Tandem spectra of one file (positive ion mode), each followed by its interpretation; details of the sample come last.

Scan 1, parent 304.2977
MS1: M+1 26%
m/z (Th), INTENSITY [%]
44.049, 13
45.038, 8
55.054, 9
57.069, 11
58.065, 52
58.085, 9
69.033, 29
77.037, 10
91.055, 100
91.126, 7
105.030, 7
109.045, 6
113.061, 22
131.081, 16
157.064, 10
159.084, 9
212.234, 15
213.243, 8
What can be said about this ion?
Fragments: 91.055 C7H7+, 58.065 C3H8N+, 44.049 C2H6N+. Tentatively Benzododecinium, CCCCCCCCCCCC[N+](C)(C)Cc1ccccc1 or a related isomer (C21H38N, [M]+). Class: Benzene and substituted derivatives. (p = 0.58). Retention 6.3 min. Collision energy 30.
Structure candidates for C21H38N [M]+, most likely first: Benzododecinium, CCCCCCCCCCCC[N+](C)(C)Cc1ccccc1 (0.58); something else (0.42)

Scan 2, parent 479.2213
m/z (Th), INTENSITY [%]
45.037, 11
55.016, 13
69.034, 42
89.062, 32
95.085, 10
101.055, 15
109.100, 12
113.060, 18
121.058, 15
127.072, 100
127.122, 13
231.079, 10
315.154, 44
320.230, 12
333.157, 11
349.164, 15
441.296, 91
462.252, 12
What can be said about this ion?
Fragments with one fitting formula: 127.122 C7H15N2+, 113.060 C6H9O2+, 69.034 C4H5O+. No formula scored well. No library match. Retention 6.4 min. Collision energy 30.

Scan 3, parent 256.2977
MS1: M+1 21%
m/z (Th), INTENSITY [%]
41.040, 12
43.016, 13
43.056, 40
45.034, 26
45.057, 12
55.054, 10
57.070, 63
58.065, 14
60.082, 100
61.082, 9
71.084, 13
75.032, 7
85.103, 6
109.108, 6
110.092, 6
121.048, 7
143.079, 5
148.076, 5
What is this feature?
Fragments with one fitting formula: 71.084 C5H11+, 55.054 C4H7+, 45.034 C2H5O+. No formula scored well. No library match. Retention 6.6 min. Collision energy 30.

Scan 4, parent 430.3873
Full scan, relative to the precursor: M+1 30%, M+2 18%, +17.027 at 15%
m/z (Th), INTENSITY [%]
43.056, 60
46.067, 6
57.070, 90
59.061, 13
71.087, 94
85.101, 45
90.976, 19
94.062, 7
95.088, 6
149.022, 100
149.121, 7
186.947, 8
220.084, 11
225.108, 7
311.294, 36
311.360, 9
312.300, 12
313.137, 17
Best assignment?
Fragments with one fitting formula: 85.101 C6H13+, 59.061 C2H7N2+, 57.070 C4H9+. No formula scored well. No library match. Retention 6.7 min. Collision energy 30.

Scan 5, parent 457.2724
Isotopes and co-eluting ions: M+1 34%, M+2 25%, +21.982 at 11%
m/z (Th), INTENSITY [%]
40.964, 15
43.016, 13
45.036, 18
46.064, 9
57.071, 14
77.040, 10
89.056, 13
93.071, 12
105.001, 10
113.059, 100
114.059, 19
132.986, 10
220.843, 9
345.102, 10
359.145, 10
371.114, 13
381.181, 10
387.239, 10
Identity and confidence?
Fragments with one fitting formula: 93.071 C7H9+. No formula scored well. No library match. Retention 6.7 min. Collision energy 30.

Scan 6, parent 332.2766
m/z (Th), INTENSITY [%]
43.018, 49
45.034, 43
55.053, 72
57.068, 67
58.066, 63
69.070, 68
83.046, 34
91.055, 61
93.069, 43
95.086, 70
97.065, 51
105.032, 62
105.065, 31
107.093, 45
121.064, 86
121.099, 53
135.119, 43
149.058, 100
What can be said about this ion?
Best ion formula, uncertain: C18H38NO4+. This spectrum alone may not be enough to confirm it. Retention 6.7 min. Collision energy 30.

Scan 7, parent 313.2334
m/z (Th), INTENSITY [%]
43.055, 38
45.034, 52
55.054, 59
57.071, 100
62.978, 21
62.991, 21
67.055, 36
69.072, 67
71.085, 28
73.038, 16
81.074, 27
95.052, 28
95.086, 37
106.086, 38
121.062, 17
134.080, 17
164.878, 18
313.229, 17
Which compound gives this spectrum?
Fragments with one fitting formula: 57.071 C4H9+, 55.054 C4H7+, 45.034 C2H5O+. No formula scored well. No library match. Retention 7.1 min. Collision energy 30.

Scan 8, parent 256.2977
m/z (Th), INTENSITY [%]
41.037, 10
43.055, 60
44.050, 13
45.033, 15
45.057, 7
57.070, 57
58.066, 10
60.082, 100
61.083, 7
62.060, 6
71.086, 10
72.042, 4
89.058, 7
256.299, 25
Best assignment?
Tentatively Trimethyltetradecylammonium, CCCCCCCCCCCCCC[N+](C)(C)C or a related isomer (C17H38N, [M]+). Class: Organonitrogen compounds. (p = 0.52). Retention 7.2 min. Collision energy 30.
Structure candidates for C17H38N [M]+, most likely first: Trimethyltetradecylammonium, CCCCCCCCCCCCCC[N+](C)(C)C (0.16); something else (0.84)

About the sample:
Acquired on: Agilent 6530 QTOF
Preparation in this study: Serum extracted with chloroform/methanol/water; aqueous phase for metabolomics, organic phase for lipidomics; reversed-phase C18, Agilent 6530 QTOF, MS-only mode with pooled QC MS/MS.
Study design: Male mice were fed a low-fat diet, a high-fat diet, or a high-fat diet followed by reversal to low-fat diet. Serum metabolomes and lipidomes were profiled to test whether obesity and weight loss cause reversible metabolic changes.
Run type: pooled QC
Method: metabolomics, positive mode, reversed phase C18, Agilent 6530 QTOF
This injection: chromatography: Reversed phase; Agilent ZORBAX Eclipse Plus C18 (50 x 2.1mm,1.8um); material: Blood (serum)
Title: A multi-omic census reveals obesity-associated microRNA miR-let-7 as novel instigator of adipose mitochondrial dysfunction and of intergenerational metabolic decline.
